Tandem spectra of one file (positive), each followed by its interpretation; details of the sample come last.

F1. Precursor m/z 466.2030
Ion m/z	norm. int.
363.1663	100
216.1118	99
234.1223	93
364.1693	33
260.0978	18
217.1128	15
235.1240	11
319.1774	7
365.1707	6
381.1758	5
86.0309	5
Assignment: No formula scored well. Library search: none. Eluted at 1.8 min.

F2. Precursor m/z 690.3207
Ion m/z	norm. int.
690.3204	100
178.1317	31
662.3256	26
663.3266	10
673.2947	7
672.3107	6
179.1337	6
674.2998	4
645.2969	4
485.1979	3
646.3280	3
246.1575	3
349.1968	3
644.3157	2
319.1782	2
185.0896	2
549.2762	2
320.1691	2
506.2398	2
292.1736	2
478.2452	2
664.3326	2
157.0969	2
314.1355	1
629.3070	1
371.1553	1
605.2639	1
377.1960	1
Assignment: Precursor loses NH3 to 673.2947, H2O to 672.3107, CO to 662.3256, CH3NO to 645.2969. No formula scored well. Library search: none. Eluted at 2.2 min.

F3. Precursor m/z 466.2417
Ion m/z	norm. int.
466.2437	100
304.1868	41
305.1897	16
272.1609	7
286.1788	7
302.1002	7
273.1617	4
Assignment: Best ion formula, uncertain: C24H36NO8+. Confidence 0.68. Eluted at 2.4 min.
Peak assignments: 272.1609 C17H22NO2+ (loss of C7H14O6); 273.1617 C21H21+ (loss of C3H15NO8); 286.1788 C18H24NO2+ (loss of C6H12O6); 304.1868 C18H26NO3+ (loss of C6H10O5); 466.2437 C24H36NO8+ precursor

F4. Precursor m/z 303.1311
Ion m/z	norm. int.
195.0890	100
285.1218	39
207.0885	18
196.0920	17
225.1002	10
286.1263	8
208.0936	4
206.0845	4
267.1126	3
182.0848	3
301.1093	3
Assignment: Tentatively Aspergillspin B, OCC(O)C(O)CC(O)c1nccc2c1[nH]c1ccccc12 (C16H18N2O4, [M+H]+). Class: Harmala alkaloids. Confidence 0.63. Eluted at 2.5 min.
Chance of each structure for C16H18N2O4 [M+H]+: 63% Aspergillspin B, OCC(O)C(O)CC(O)c1nccc2c1[nH]c1ccccc12; 37% other
Peak assignments: 195.0890 C13H11N2+ (loss of C3H8O4); 207.0885 C14H11N2+ (loss of C2H8O4); 225.1002 C14H13N2O+ (loss of C2H6O3); 285.1218 C16H17N2O3+ (loss of H2O)

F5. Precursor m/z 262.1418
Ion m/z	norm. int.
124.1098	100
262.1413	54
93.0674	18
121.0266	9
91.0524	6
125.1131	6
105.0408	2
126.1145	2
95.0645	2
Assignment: [M+H]+ of C15H19NO3; a weak lead is Cochlearine, CN1C2CCC1CC(OC(=O)c1cccc(O)c1)C2 or something close to it. Confidence 0.54. Eluted at 2.6 min.
Chance of each structure for C15H19NO3 [M+H]+: 39% Cochlearine, CN1C2CCC1CC(OC(=O)c1cccc(O)c1)C2; 30% O-(4-Hydroxybenzoyl)tropine, CN1C2CCC1CC(OC(=O)c1ccc(O)cc1)C2; 31% other
Peak assignments: 91.0524 C7H7+ (loss of C8H13NO3); 121.0266 C7H5O2+ (loss of C8H15NO); 124.1098 C8H14N+ (loss of C7H6O3); 262.1413 C15H20NO3+ precursor

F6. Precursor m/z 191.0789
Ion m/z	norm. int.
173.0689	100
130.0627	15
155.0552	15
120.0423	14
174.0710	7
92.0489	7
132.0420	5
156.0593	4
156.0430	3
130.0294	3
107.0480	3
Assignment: [M+H]+ of C10H10N2O2, probably 2-[(1S)-1-hydroxyethyl]-1H-quinazolin-4-one, CC(O)c1nc(O)c2ccccc2n1. Class: Diazanaphthalenes. Confidence 0.81. Eluted at 2.9 min.
Chance of each structure for C10H10N2O2 [M+H]+: 81% 2-[(1S)-1-hydroxyethyl]-1H-quinazolin-4-one, CC(O)c1nc(O)c2ccccc2n1; 4% 4-(2-hydroxyethyl)-3H-quinazolin-2-one, O=c1nc2ccccc2c(CCO)[nH]1; 15% other
Peak assignments: 92.0489 C6H6N+ (loss of C4H5NO2); 120.0423 C7H6NO+ (loss of C3H5NO); 130.0627 C9H8N+ (loss of CH3NO2); 132.0420 C8H6NO+ (loss of C2H5NO); 173.0689 C10H9N2O+ (loss of H2O)

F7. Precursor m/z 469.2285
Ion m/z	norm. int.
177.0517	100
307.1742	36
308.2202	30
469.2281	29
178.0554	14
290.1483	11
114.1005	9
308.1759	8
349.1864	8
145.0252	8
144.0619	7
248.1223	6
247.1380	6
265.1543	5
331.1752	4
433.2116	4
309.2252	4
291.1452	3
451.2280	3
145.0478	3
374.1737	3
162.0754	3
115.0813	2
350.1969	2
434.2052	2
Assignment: Ion C21H33N4O8+, likely [M+H]+ of C21H32N4O8; structure open. Confidence 0.76. Eluted at 2.9 min.
Peak assignments: 114.1005 C5H12N3+; 247.1380 C9H19N4O4+; 248.1223 C9H18N3O5+; 307.1742 C15H23N4O3+ (loss of C6H10O5); 308.2202 C18H30NO3+ (loss of C3H3N3O5); 331.1752 C17H23N4O3+ (loss of C4H10O5); 349.1864 C17H25N4O4+ (loss of C4H8O4); 469.2281 C21H33N4O8+ precursor

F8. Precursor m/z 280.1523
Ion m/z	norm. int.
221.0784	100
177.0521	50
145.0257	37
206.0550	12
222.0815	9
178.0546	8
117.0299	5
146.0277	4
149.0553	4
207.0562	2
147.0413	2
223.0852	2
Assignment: [M]+ of C15H22NO4, probably Feruloylcholine, COc1cc(C=CC(=O)OCC[N+](C)(C)C)ccc1O. Class: Cinnamic acids and derivatives. Confidence 0.77. Eluted at 2.9 min.
Chance of each structure for C15H22NO4 [M]+: 77% Feruloylcholine, COc1cc(C=CC(=O)OCC[N+](C)(C)C)ccc1O; 5% COc1ccc(C=CC(=O)OCC[N+](C)(C)C)cc1O; 18% other
Peak assignments: 145.0257 C9H5O2+ (loss of C6H17NO2); 177.0521 C10H9O3+ feruloyl acylium; 221.0784 C12H13O4+ (loss of C3H9N)

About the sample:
Source given for the study: food metagenome
Acquired on: maXis
Sample metadata: setting: solid material, frozen; method: C18 reverse phase UHPLC, ESI positive, Bruker maXis impact HD; material: Other_vegetables_spices_mix_NFS; food category: food_source_plant; extract: ethanol-water (19:1)
Title: GFOP - Food - Beverage - Data set 1
Tags: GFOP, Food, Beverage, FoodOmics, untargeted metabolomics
